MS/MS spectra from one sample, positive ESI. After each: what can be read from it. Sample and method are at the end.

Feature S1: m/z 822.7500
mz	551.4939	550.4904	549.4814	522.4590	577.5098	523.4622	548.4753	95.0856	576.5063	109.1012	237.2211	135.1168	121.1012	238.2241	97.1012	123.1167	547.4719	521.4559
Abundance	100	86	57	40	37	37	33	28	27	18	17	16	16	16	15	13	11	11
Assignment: Ion formula C51H100NO6+; adduct and structure open. RT = 69.1 min

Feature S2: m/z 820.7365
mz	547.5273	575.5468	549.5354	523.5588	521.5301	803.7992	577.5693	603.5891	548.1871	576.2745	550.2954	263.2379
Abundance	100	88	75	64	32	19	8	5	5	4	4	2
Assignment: Tentative composition C51H98NO6+. This scan alone may not settle the call. RT = 69.3 min

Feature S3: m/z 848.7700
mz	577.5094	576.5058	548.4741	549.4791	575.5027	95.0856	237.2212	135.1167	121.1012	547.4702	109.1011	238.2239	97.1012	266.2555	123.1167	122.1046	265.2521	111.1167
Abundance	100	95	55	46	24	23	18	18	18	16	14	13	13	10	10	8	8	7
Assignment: Ion formula C53H102NO6+; adduct and structure open. RT = 69.2 min

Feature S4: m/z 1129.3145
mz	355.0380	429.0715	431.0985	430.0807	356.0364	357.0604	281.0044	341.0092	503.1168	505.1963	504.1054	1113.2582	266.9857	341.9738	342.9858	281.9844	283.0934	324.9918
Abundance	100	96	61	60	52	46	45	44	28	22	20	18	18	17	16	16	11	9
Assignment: Reads as siloxane background ion. This scan alone may not settle the call. RT = 68.4 min

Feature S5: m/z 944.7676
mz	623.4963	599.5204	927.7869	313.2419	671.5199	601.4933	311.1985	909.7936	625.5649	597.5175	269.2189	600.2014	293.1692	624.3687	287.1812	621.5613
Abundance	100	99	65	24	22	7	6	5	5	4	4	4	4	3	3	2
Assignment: Ion formula C61H102NO6+; adduct and structure open. This scan alone may not settle the call. RT = 68.7 min

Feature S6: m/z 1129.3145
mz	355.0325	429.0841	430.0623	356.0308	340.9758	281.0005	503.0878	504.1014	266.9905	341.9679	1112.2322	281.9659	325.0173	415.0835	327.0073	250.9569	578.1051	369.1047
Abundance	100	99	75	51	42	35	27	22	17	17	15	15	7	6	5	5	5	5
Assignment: Reads as siloxane background ion. This scan alone may not settle the call. RT = 68.5 min

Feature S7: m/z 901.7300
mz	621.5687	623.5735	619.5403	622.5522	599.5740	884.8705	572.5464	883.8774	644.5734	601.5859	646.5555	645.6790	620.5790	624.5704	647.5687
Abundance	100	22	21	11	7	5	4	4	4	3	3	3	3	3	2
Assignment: Tentative composition C59H97O6+. This scan alone may not settle the call. RT = 68.9 min

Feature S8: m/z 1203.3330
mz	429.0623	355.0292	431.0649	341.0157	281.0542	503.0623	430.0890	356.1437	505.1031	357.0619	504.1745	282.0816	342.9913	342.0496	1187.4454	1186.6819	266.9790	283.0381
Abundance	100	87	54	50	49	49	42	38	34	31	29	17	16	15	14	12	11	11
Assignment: Reads as siloxane background ion. This scan alone may not settle the call. RT = 69.0 min

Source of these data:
Sample origin: Mus musculus
MS platform: LTQ Orbitrap Velos
Method: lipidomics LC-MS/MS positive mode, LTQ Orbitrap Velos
Time: 1 days
Material: lung
Study: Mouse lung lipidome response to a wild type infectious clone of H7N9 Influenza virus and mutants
Tags: omics, lipidomics, H7N9
